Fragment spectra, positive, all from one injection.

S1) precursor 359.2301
359.2303	999	C16H31N4O5+ precursor
243.1366	989	C11H19N2O4+
86.0957	961	C5H12N+
116.0707	878	C5H10NO2+
357.2195	838
118.0863	832	C5H12NO2+
341.2185	743	C16H29N4O4+ (loss of H2O)
214.1575	553
215.1406	546	C10H19N2O3+
229.1555	506	C11H21N2O3+
242.1521	497	C11H20N3O3+
342.2045	497	C16H28N3O5+ (loss of NH3)
197.1320	489
227.1042	445	C10H15N2O4+
227.1776	442	C12H23N2O2+
199.1799	336	C11H23N2O+
171.1141	326	C8H15N2O2+
225.1222	314
132.1025	299	C6H14NO2+
196.1478	293
199.1086	271	C9H15N2O3+
110.0709	264	C5H8N3+
187.1120	264	C13H15O+
189.1250	257	C8H17N2O3+
120.0835	239
182.1287	235	C9H16N3O+
198.1330	229
224.1443	226
Result: [M+H]+ of C16H30N4O5; a weak lead is Gln-Val-Leu, CC(C)CC(NC(=O)C(NC(=O)C(N)CCC(N)=O)C(C)C)C(=O)O or something close to it. (p = 0.50). RT 127 s.

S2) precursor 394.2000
86.0962	999	C5H12N+
392.1877	973
120.0819	643	C8H10N+
116.0693	453	C5H10NO2+
261.1631	426	C15H21N2O2+
233.1653	369
136.0754	363
249.1631	360	C14H21N2O2+
281.1144	357
110.0722	344	C5H8N3+
394.2025	338
197.1303	335
243.1351	317
215.1407	313
150.0591	262
187.1445	246
244.1375	219
261.0874	208
245.1139	196
383.6994	186
277.1530	180
384.2038	170
391.6945	161
84.0806	152	C5H10N+
227.1034	151
352.1925	149	C17H26N3O5+ (loss of H3NaO)
255.1409	143
250.1630	142
Result: Tentative composition C17H29N3NaO6+. This ion alone may not settle the call. (p = 0.68). RT 137 s.

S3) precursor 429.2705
429.2695	999	C20H37N4O6+ precursor
203.1053	484
86.0950	418	C5H12N+
217.1204	331	C9H17N2O4+
215.1405	301	C10H19N2O3+
213.1632	231
314.2061	207	C15H28N3O4+
116.0710	195	C5H10NO2+
427.2560	179
227.1748	135	C12H23N2O2+
201.1258	124	C9H17N2O3+
195.1512	115	C11H19N2O+
316.1786	114	C15H26NO6+
136.0772	113	C8H10NO+
187.1093	108	C8H15N2O3+
183.1527	98
314.1758	97
368.2178	94	C18H30N3O5+ (loss of C2H7NO)
214.1248	93	C14H16NO+
189.1231	89	C8H17N2O3+
286.2104	86	C14H28N3O3+
229.1552	84	C11H21N2O3+
427.2110	84
296.2016	83
199.1107	82
369.2238	77
187.1444	77	C9H19N2O2+
200.1395	76	C9H18N3O2+
Result: Tentative composition C20H37N4O6+. This scan alone may not settle the call. (p = 0.84). RT 136 s.

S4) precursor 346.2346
86.0960	999	C5H12N+
227.1766	782	C12H23N2O2+
200.1422	644
228.1332	599	C10H18N3O3+
344.1783	501
199.1821	442	C11H23N2O+
233.1520	268
215.1389	229	C10H19N2O3+
116.0704	227	C5H10NO2+
346.2314	223	C16H32N3O5+ precursor
213.0897	187
199.1456	175	C10H19N2O2+
214.1225	156	C14H16NO+
185.0948	148
229.1535	146	C11H21N2O3+
328.1931	140
201.1239	135	C9H17N2O3+
147.1134	132	C6H15N2O2+
181.0981	116	C9H13N2O2+
120.0823	113	C8H10N+
230.1593	109
173.1295	107	C8H17N2O2+
189.1225	107	C8H17N2O3+
326.1807	104
328.2208	102	C16H30N3O4+ (loss of H2O)
120.0687	101
201.1428	98
155.1180	96	C8H15N2O+
Result: C16H32N3O5+; most likely C16H31N3O5 as [M+H]+. No structure assigned. This scan alone may not settle the call. (p = 0.90). RT 127 s.

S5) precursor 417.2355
417.2352	999	C18H33N4O7+ precursor
215.1417	908
86.0959	727	C5H12N+
415.2225	608
201.1250	446	C9H17N2O3+
186.0895	374
285.1619	374	C17H21N2O2+
229.1572	320
231.1714	311	C11H23N2O3+
136.0781	251	C8H10NO+
173.1307	230	C8H17N2O2+
194.0825	209	C10H12NO3+
127.0869	208	C6H11N2O+
300.1628	188
129.1026	180	C6H13N2O+
213.0870	171	C9H13N2O4+
216.1447	170
155.0808	156	C7H11N2O2+
286.1496	154
187.1013	147
102.0548	144	C4H8NO2+
171.1147	143	C8H15N2O2+
243.1352	142	C11H19N2O4+
187.0760	140	C12H11O2+
414.7312	140
203.1388	139	C9H19N2O3+
116.0721	136	C5H10NO2+
229.1254	133	C15H17O2+
Result: Tentative composition C18H33N4O7+. This scan alone may not settle the call. (p = 0.73). RT 132 s.

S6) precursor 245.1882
86.0963	999	C5H12N+
245.1883	995	C12H25N2O3+ precursor
199.1831	72	C11H23N2O+ (loss of CH2O2)
132.1038	56	C6H14NO2+
87.0990	49
102.0374	23
187.0912	19
129.1013	16
227.1786	15
130.0868	14
198.1333	13
201.1351	13
173.1298	12
120.0807	11
175.1172	11
Result: Likely H-Ile-Leu-OH, CCC(C)C(N)C(=O)NC(CC(C)C)C(=O)O or a close isomer (C12H24N2O3, [M+H]+). Class: Carboxylic acids and derivatives. (p = 0.79). RT 126 s.
Chance of each structure for C12H24N2O3 [M+H]+: Leucylleucine, CC(C)CC(N)C(=O)NC(CC(C)C)C(=O)O: 30%; H-Leu-Ile-OH, CCC(C)C(NC(=O)C(N)CC(C)C)C(=O)O: 8%; H-Ile-Leu-OH, CCC(C)C(N)C(=O)NC(CC(C)C)C(=O)O: 6%; Isoleucylisoleucine, CCC(C)C(N)C(=O)NC(C(=O)O)C(C)CC: 4%; not listed: 52%

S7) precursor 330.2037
187.1472	999
116.0717	860	C5H10NO2+
215.1405	540	C10H19N2O3+
330.2033	462	C15H28N3O5+ precursor
86.0964	439	C5H12N+
120.0814	429	C8H10N+
328.2250	342
213.1643	277
185.1686	259
129.1035	191	C6H13N2O+
244.1064	161
136.0779	146	C8H10NO+
199.1121	145	C14H15O+
187.1140	135	C13H15O+
102.0552	124	C4H8NO2+
187.0889	119
188.1470	113
117.0745	106
197.1311	99	C10H17N2O2+
328.1751	95
328.6992	95
173.1321	91	C13H17+
175.1198	90
84.0802	86	C5H10N+
159.0889	86
214.1647	82
183.1508	81	C10H19N2O+
132.0790	80
Result: C15H28N3O5+; most likely C15H27N3O5 as [M+H]+. No structure assigned. Class: Carboxylic acids and derivatives. This scan alone may not settle the call. (p = 0.86). RT 128 s.
Chance of each structure for C15H27N3O5 [M+H]+: Thr-Leu-Pro, CC(C)CC(NC(=O)C(N)C(C)O)C(=O)N1CCCC1C(=O)O: 6%; Thr-Ile-Pro, CCC(C)C(NC(=O)C(N)C(C)O)C(=O)N1CCCC1C(=O)O: 5%; not listed: 89%

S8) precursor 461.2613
461.2602	999	C20H37N4O8+ precursor
247.1311	577	C10H19N2O5+
229.1573	337
86.0959	215	C5H12N+
187.1104	212
173.1303	205	C8H17N2O2+
296.1987	164	C15H26N3O3+
459.2477	156
197.1289	151	C10H17N2O2+
215.1407	150	C10H19N2O3+
201.1254	116	C9H17N2O3+
348.1798	114
187.1467	109	C9H19N2O2+
136.0775	87	C8H10NO+
148.0643	81
188.1109	69
243.1355	68	C11H19N2O4+
171.1126	60	C8H15N2O2+
214.1202	56	C9H16N3O3+
143.1194	55	C7H15N2O+
248.1362	55
229.1192	48	C10H17N2O4+
244.1372	47	C15H18NO2+
84.0438	47	C4H6NO+
217.1206	47	C9H17N2O4+
235.0936	46	C8H15N2O6+
230.1606	45
203.0989	45
Result: C20H37N4O8+; most likely C20H36N4O8 as [M+H]+. No structure assigned. This scan alone may not settle the call. (p = 0.82). RT 126 s.

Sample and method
Source: Mus musculus
Instrument: maXis
Preparation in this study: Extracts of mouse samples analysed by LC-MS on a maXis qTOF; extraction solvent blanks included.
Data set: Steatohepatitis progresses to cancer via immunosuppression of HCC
Keywords: HCC, NAFLD, NASH
